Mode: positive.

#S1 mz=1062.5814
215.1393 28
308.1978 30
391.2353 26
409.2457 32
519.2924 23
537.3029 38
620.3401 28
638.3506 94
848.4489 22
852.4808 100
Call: No confident formula. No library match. Eluted at 329 s.

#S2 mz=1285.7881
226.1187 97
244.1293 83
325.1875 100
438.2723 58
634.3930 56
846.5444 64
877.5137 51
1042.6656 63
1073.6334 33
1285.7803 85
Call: No confident formula. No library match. Eluted at 330 s.

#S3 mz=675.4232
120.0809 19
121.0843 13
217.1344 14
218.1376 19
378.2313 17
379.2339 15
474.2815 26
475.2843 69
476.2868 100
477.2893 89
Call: By mass alone: 120.0809 C8H10N+. Often a marker: 120.0809 (phenylalanine immonium); isomers are possible. No confident formula. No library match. Eluted at 330 s.

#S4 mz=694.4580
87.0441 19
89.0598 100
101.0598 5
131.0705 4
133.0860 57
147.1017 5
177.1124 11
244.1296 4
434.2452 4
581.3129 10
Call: Likely formula C31H64O15 ([M+NH4]+, ion C31H68NO15+). Likely class: Organooxygen compounds. Eluted at 331 s.
Annotated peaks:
- 177.1124 C8H17O4+
- 147.1017 C7H15O3+
- 133.0860 C6H13O3+
- 101.0598 C5H9O2+
- 89.0598 C4H9O2+
- 87.0441 C4H7O2+

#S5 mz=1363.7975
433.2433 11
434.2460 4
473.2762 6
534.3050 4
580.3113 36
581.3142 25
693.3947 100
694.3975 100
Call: Composition C70H108N12NaO14+; not identified further. Another ion of the same compound would help confirm this. Much of the strong signal is not assigned to this ion. Eluted at 331 s.

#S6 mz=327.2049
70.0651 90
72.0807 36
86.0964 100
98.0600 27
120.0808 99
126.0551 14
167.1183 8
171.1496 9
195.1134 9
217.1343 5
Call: By mass alone: 171.1496 C9H19N2O+, 167.1183 C9H15N2O+, 126.0551 C6H8NO2+, 120.0808 C8H10N+, 98.0600 C5H8NO+, 86.0964 C5H12N+, 72.0807 C4H10N+, 70.0651 C4H8N+. Often a marker: 120.0808 (phenylalanine immonium), 86.0964 (leucine or isoleucine immonium), 70.0651 (proline immonium); isomers are possible. No confident formula. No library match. Eluted at 332 s.

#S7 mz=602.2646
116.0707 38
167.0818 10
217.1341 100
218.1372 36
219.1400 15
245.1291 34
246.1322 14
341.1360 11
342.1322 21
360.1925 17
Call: Likely formula C29H39N5O7S ([M+H]+, ion C29H40N5O7S+). This scan alone may not settle the call. Eluted at 333 s.
Annotated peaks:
- 342.1322 C11H24N3O7S+
- 245.1291 C14H17N2O2+
- 217.1341 C13H17N2O+
- 167.0818 C8H11N2O2+
- 116.0707 C5H10NO2+
Ranked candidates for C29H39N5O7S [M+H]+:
- CSCCC(NC(=O)C1CCC(=O)N1)C(=O)N1CCCC1C(=O)NC(Cc1ccccc1)C(=O)N1CCCC1C(=O)O (in silico) 20%
- not listed 80%

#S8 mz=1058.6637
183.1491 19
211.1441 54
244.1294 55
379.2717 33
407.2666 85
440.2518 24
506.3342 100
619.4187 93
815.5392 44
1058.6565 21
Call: No confident formula. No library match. Eluted at 333 s.

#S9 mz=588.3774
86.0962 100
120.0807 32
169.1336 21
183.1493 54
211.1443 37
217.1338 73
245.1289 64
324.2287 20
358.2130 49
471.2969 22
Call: [M+H]+ of C31H49N5O6; a weak lead is CCC(C)C(NC(=O)C1CCCN1C(=O)C(N)Cc1ccccc1)C(=O)NC(CC(C)C)C(=O)NC(C(=O)O)C(C)C or something close to it. Likely class: Polypeptides. Eluted at 333 s.
Annotated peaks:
- 471.2969 C26H39N4O4+
- 358.2130 C20H28N3O3+
- 324.2287 C17H30N3O3+
- 245.1289 C14H17N2O2+
- 217.1338 C13H17N2O+
- 211.1443 C11H19N2O2+
- 183.1493 C10H19N2O+
- 169.1336 C9H17N2O+
- 120.0807 C8H10N+
- 86.0962 C5H12N+
Ranked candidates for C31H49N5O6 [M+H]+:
- CCC(C)C(NC(=O)C(NC(=O)C1CCCN1C(=O)C(N)Cc1ccccc1)C(C)CC)C(=O)NC(C(=O)O)C(C)C 30%
- CCC(C)C(NC(=O)C1CCCN1C(=O)C(N)Cc1ccccc1)C(=O)NC(CC(C)C)C(=O)NC(C(=O)O)C(C)C 8%
- not listed 62%

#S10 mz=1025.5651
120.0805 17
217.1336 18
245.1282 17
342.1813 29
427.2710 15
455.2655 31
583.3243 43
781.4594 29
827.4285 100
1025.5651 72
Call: Tentative composition C50H77N10O13+. Eluted at 334 s.
Annotated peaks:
- 1025.5651 precursor
- 342.1813 C19H24N3O3+
- 245.1282 C14H17N2O2+
- 217.1336 C13H17N2O+
- 120.0805 C8H10N+

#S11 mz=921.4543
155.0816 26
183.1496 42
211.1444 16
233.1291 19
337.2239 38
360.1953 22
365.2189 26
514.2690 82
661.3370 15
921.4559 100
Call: Tentative composition C49H61N8O10+. Eluted at 335 s.
Annotated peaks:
- 921.4559 precursor
- 360.1953 C24H26NO2+
- 337.2239 C17H29N4O3+
- 233.1291 C13H17N2O2+
- 211.1444 C11H19N2O2+
- 183.1496 C10H19N2O+
- 155.0816 C7H11N2O2+

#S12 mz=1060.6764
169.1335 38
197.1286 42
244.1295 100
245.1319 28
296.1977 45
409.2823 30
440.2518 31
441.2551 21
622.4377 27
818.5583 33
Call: By mass alone: 169.1335 C9H17N2O+. No confident formula. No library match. Eluted at 335 s.

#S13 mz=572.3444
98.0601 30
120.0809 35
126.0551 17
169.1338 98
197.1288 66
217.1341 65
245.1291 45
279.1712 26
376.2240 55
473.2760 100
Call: [M+H]+ of C30H45N5O6; a weak lead is CC(C)CC(NC(=O)C(Cc1ccccc1)NC(=O)C1CCCN1C(=O)C1CCCN1C(=O)C(N)C(C)C)C(=O)O or something close to it. Likely class: Polypeptides. Eluted at 335 s.
Annotated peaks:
- 473.2760 C25H37N4O5+
- 376.2240 C20H30N3O4+
- 279.1712 C15H23N2O3+
- 245.1291 C14H17N2O2+
- 217.1341 C13H17N2O+
- 197.1288 C10H17N2O2+
- 169.1338 C9H17N2O+
- 126.0551 C6H8NO2+
- 120.0809 C8H10N+
- 98.0601 C5H8NO+
Ranked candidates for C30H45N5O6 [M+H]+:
- CC(C)CC(NC(=O)C(Cc1ccccc1)NC(=O)C1CCCN1C(=O)C1CCCN1C(=O)C(N)C(C)C)C(=O)O 30%
- CCC(C)C(NC(=O)C(Cc1ccccc1)NC(=O)C1CCCN1C(=O)C1CCCN1C(=O)C(N)C(C)C)C(=O)O (in silico) 3%
- not listed 67%

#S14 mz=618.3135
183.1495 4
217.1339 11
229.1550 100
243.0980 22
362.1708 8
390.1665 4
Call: Likely formula C30H43N5O9 ([M+H]+, ion C30H44N5O9+). Eluted at 336 s.
Annotated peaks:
- 362.1708 C18H24N3O5+
- 243.0980 C10H15N2O5+
- 229.1550 C11H21N2O3+
- 217.1339 C13H17N2O+

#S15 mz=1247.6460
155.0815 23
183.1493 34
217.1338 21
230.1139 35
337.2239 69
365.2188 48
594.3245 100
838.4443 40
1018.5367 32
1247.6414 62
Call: By mass alone: 155.0815 C7H11N2O2+. No confident formula. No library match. Eluted at 336 s.

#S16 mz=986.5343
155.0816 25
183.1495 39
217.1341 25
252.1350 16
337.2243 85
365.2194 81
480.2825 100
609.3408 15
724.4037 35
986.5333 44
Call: [M+H]+ of C51H71N9O11; a weak lead is CCC(C)C(NC(=O)C1CCCN1C(=O)CNC(=O)C1CCCN1C(=O)C(Cc1ccccc1)NC(=O)C1CCCN1C(=O)C(Cc1ccc(O)cc1)NC(=O)C(N)C(C)C)C(=O)N1CCCC1C(=O)O or something close to it. Likely class: Carboxylic acids and derivatives. Eluted at 337 s.
Annotated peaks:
- 986.5333 precursor
- 337.2243 C17H29N4O3+
- 252.1350 C12H18N3O3+
- 217.1341 C13H17N2O+
- 183.1495 C10H19N2O+
- 155.0816 C7H11N2O2+

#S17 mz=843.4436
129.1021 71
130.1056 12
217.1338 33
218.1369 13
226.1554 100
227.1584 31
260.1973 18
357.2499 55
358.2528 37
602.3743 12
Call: Tentative composition C41H63N8O9S+. Eluted at 337 s.
Annotated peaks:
- 260.1973 C12H26N3O3+
- 226.1554 C11H20N3O2+
- 217.1338 C13H17N2O+
- 129.1021 C6H13N2O+

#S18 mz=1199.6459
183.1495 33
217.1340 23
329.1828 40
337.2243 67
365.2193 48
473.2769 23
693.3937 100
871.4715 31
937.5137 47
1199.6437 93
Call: No confident formula. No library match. Eluted at 337 s.

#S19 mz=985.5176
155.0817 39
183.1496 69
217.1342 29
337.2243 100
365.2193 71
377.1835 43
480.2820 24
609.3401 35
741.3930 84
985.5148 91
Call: By mass alone: 155.0817 C7H11N2O2+. No confident formula. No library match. Eluted at 337 s.

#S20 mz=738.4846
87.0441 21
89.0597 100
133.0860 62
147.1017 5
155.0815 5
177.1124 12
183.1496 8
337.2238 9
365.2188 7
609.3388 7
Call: Likely formula C33H68O16 ([M+NH4]+, ion C33H72NO16+). Likely class: Organooxygen compounds. Eluted at 338 s.
Annotated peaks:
- 365.2188 C17H33O8+
- 337.2238 C16H33O7+
- 177.1124 C8H17O4+
- 147.1017 C7H15O3+
- 133.0860 C6H13O3+
- 89.0597 C4H9O2+
- 87.0441 C4H7O2+
Ranked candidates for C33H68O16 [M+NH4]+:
- CCCOCCOCCOCCOCCOCCOCCOCCOCCOCCOCCOCCOCCOCCOCCOCCO 20%
- not listed 80%

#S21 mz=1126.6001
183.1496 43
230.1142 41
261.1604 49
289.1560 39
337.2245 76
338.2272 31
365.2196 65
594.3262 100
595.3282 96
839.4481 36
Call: Tentative composition C57H80N11O13+. Eluted at 339 s.
Annotated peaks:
- 337.2245 C17H29N4O3+
- 289.1560 C16H21N2O3+
- 261.1604 C15H21N2O2+
- 183.1496 C10H19N2O+

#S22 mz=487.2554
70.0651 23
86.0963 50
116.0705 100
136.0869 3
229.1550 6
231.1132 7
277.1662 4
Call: Tentative composition C25H35N4O6+. Eluted at 339 s.
Annotated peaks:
- 231.1132 C13H15N2O2+
- 229.1550 C11H21N2O3+
- 116.0705 C5H10NO2+
- 86.0963 C5H12N+
- 70.0651 C4H8N+
Ranked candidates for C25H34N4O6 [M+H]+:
- CC(C)CC(NC(=O)C(Cc1ccccc1)NC(=O)C1CCC(=O)N1)C(=O)N1CCCC1C(=O)O (in silico) 14%
- not listed 86%

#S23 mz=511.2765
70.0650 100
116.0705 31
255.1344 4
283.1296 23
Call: By mass alone: 116.0705 C5H10NO2+, 70.0650 C4H8N+. Often a marker: 70.0650 (proline immonium); isomers are possible. Tentative formulas, best first: C24H39N4O8+ (100% of fragment height). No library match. Eluted at 339 s.

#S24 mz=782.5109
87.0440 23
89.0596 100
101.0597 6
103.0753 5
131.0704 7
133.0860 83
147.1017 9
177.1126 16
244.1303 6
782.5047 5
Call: Tentative composition C35H76NO17+. Eluted at 339 s.
Annotated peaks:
- 782.5047 precursor
- 177.1126 C8H17O4+
- 147.1017 C7H15O3+
- 133.0860 C6H13O3+
- 131.0704 C6H11O3+
- 103.0753 C5H11O2+
- 101.0597 C5H9O2+
- 89.0596 C4H9O2+
- 87.0440 C4H7O2+

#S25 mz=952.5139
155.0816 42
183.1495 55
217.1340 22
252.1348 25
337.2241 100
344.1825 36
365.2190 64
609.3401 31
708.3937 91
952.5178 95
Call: By mass alone: 155.0816 C7H11N2O2+. No confident formula. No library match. Eluted at 340 s.

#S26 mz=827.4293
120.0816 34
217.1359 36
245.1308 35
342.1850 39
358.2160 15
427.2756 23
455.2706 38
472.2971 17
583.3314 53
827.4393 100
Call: Likely formula C40H58N8O11 ([M+H]+, ion C40H59N8O11+). Eluted at 340 s.
Annotated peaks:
- 827.4393 precursor
- 583.3314 C23H47N6O11+
- 358.2160 C25H28NO+
- 342.1850 C24H24NO+
- 120.0816 C8H10N+

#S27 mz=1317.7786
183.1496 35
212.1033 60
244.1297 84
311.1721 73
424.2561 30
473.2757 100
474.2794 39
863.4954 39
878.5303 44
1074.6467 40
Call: No confident formula. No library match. Eluted at 341 s.

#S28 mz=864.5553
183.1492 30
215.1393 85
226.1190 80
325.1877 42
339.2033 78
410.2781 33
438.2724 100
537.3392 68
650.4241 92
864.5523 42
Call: No confident formula. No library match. Eluted at 341 s.

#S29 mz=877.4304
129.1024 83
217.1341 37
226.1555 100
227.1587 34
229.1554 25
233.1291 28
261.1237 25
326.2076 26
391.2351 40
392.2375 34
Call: By mass alone: 129.1024 C6H13N2O+. No confident formula. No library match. Eluted at 342 s.

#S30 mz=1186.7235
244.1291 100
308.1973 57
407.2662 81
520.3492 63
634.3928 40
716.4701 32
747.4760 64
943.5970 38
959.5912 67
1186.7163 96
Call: Likely formula C57H95N13O14 ([M+H]+, ion C57H96N13O14+). Eluted at 342 s.
Annotated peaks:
- 1186.7163 precursor
- 308.1973 C16H26N3O3+
- 244.1291 C10H18N3O4+

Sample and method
Organism or sample type: Escherichia coli
Acquired on: Orbitrap ID-X
Preparation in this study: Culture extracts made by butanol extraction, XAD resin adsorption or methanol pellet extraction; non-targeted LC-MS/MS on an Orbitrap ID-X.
Medium: LB
Method: Orbitrap ID-X LC-MS/MS
Extract: XAD resin
Data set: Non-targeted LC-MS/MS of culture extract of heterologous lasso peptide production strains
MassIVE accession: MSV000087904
